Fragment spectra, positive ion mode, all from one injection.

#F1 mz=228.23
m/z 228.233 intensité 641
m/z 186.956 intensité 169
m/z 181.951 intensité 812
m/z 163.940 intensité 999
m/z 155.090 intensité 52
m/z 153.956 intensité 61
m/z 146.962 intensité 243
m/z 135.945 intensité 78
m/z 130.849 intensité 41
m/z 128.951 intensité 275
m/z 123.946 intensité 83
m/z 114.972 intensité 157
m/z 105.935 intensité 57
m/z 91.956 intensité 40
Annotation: Likely inorganic or metal-containing ion. Eluted at 38.0 min.

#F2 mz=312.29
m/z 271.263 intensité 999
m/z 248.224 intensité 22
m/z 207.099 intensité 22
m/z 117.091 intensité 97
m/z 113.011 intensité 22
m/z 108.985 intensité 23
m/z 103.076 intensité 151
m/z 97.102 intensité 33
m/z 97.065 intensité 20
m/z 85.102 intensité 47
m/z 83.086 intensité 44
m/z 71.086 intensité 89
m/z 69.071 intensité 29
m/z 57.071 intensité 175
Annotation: Low-mass fragments fit 71.086 C5H11+, 57.071 C4H9+. Formula: undetermined. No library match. Eluted at 38.7 min.

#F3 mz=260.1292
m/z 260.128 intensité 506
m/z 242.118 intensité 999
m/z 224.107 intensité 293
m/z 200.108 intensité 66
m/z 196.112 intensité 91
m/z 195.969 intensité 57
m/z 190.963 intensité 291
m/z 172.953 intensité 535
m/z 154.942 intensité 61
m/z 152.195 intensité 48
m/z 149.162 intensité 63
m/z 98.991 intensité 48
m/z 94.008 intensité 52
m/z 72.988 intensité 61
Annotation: Formula: undetermined. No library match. Eluted at 38.3 min.

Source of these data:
Species: Streptomyces coelicolor
Instrument: Diones UltiMate 3000
Preparation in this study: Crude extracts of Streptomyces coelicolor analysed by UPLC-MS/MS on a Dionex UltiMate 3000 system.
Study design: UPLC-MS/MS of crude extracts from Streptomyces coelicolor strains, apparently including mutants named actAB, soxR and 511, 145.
Data set: Streptomyces data August 2019
MassIVE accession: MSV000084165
